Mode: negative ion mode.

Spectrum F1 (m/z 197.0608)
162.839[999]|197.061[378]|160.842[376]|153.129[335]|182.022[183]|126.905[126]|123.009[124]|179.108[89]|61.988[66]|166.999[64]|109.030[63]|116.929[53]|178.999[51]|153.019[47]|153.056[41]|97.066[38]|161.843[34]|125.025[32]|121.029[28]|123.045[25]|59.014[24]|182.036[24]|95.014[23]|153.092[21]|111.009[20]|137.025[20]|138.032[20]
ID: Best ion formula, uncertain: C13H9O2-. Some main peaks are unassigned, so the spectrum may be mixed. CE 27.5.

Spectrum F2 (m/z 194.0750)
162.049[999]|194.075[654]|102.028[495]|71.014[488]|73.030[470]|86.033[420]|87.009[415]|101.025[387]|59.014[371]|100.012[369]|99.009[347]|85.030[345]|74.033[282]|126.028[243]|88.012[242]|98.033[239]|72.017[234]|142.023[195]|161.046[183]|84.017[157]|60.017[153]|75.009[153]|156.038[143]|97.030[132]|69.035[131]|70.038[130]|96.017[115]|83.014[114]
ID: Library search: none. Formula: undetermined. Precursor loses CH4O to 162.049. CE 27.5.

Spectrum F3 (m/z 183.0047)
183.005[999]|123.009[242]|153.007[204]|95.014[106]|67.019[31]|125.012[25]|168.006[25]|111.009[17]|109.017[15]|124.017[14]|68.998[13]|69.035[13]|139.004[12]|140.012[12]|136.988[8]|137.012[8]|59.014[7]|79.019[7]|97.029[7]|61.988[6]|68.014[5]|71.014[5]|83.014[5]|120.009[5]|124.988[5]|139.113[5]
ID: Ion C6H3N2O5-, likely [M-H]- of C6H4N2O5; structure open. CE 27.5.

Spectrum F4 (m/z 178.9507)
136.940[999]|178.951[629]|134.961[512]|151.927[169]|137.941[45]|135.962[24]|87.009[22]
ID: Likely inorganic or metal-containing ion. CE 27.5.

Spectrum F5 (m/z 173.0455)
173.046[999] "precursor"|93.035[896] "C6H5O- loss of CH4O4"|67.019[195] "C4H3O-"|71.014[113] "C3H3O2-"|111.045[108] "C6H7O2- loss of CH2O3"|59.014[56] "C2H3O2-"|69.035[42] "C4H5O-"|109.029[36] "C6H5O2- loss of CH2O2 + H2O"|81.035[32]|57.034[31]|94.038[27]|155.036[24]|83.050[23]|85.030[21]|60.993[19]
ID: [M-H]- of C7H10O5; best candidate, uncertain: shikimic acid, O=C(O)C1=CC(O)C(O)C(O)C1. CE 27.5.
Structure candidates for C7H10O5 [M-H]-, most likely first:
  shikimic acid, O=C(O)C1=CC(O)C(O)C(O)C1 0.65
  4,5,6-trihydroxycyclohex-2-ene-1-carboxylic acid, O=C(O)C1C=CC(O)C(O)C1O 0.08
  none of these 0.27

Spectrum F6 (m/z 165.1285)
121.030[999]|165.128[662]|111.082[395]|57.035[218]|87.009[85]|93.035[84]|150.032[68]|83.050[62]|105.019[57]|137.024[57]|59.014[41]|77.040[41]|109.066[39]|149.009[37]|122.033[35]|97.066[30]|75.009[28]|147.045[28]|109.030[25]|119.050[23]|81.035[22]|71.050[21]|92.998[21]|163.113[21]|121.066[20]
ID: Ion C11H17O-, likely [M-H]- of C11H18O; structure open. CE 27.5.

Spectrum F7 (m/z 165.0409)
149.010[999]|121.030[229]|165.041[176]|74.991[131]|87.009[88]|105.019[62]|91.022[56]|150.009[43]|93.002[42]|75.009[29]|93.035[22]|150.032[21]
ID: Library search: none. Formula: undetermined. Low-mass fragments fit 105.019 C3H5O4-, 87.009 C3H3O3-. CE 27.5.

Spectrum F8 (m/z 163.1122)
163.113[999] "precursor"|119.050[444] "C8H7O- loss of C3H8"|116.921[29]|71.014[27]|101.024[26]|61.988[24]|59.014[23]|118.992[18]
ID: Best ion formula, uncertain: C11H15O-. CE 27.5.

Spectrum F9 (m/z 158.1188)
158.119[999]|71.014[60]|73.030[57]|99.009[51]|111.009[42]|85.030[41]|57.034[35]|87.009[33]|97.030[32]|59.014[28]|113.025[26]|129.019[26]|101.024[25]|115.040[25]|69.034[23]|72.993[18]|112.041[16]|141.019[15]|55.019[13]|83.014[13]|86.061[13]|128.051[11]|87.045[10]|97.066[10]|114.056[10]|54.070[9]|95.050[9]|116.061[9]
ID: Ion C8H16NO2-, likely [M-H]- of C8H17NO2; structure open. CE 27.5.

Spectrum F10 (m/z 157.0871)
157.087[999] "precursor"|127.004[548]|113.061[450] "C6H9O2- loss of C2H4O"|59.014[434] "C2H3O2- loss of C6H10O"|71.014[192] "C3H3O2- loss of C5H10O"|139.076[185] "C8H11O2- loss of H2O"|69.035[119] "C4H5O- loss of C4H8O2"|99.009[77] "C4H3O3- loss of C4H10"|85.030[75] "C4H5O2- loss of C4H8O"|68.998[70] "C3HO2- loss of C5H12O"|111.082[68] "C7H11O- loss of CH2O2"|67.055[67] "C5H7- loss of C3H6O3"|57.034[64] "C3H5O-"|84.993[63] "C3HO3- loss of C5H12"|116.072[61]|128.051[58]|71.050[55] "C4H7O- loss of C4H6O2"|130.066[54]|87.009[52] "C3H3O3- loss of C5H10"|97.030[50] "C5H5O2- loss of C3H8O"|142.027[49]|141.991[46]|95.050[42] "C6H7O- loss of C2H6O2"|83.014[38] "C4H3O2- loss of C4H10O"|115.004[38]|97.066[37] "C6H9O- loss of C2H4O2"|93.071[33] "C7H9- loss of CH2O2 + H2O"|125.025[33]
ID: Best ion formula, uncertain: C8H13O3-. The call may need more than this one scan. CE 27.5.

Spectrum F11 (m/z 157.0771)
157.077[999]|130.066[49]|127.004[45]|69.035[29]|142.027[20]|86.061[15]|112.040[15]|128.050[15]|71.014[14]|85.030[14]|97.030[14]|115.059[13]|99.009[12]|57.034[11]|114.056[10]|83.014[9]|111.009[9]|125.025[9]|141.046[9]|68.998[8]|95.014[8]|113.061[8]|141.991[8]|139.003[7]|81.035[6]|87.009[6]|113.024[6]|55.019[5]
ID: Best ion formula, uncertain: C10H9N2-. CE 27.5.

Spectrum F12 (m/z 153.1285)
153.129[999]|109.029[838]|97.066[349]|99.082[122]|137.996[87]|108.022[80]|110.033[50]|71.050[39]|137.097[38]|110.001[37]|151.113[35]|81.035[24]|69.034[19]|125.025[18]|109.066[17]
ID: Ion C10H17O-, likely [M-H]- of C10H18O; structure open. CE 27.5.

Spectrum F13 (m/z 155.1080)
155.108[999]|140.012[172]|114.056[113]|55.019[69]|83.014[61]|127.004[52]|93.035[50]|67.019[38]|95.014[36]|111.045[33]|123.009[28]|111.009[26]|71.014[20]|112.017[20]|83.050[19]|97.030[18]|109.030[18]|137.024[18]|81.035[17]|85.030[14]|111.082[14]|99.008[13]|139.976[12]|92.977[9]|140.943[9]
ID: Ion C9H15O2-, likely [M-H]- of C9H16O2; structure open. CE 27.5.

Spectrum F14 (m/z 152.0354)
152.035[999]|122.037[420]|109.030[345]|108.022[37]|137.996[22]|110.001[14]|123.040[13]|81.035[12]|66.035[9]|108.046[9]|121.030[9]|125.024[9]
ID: The ion is C7H6NO3-. CE 27.5.

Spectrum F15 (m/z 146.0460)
102.056[999] "C4H8NO2- loss of CO2"|128.035[352] "C5H6NO3- loss of H2O"|146.046[134] "precursor"|71.014[56] "C3H3O2- loss of C2H5NO2"|103.059[32]|85.030[26]|99.009[24]
ID: [M-H]- of C5H9NO4, probably glutamic acid, NC(CCC(=O)O)C(=O)O. Class: Carboxylic acids and derivatives. CE 27.5.
Structure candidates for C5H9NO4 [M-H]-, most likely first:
  glutamic acid, NC(CCC(=O)O)C(=O)O 0.86
  none of these 0.14

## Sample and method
Source given for the study: Tamarindus indica
MS platform: Q Exactive
Project: Reference metabolome of Tamarindus indica, several tissues, redundant spectra removed
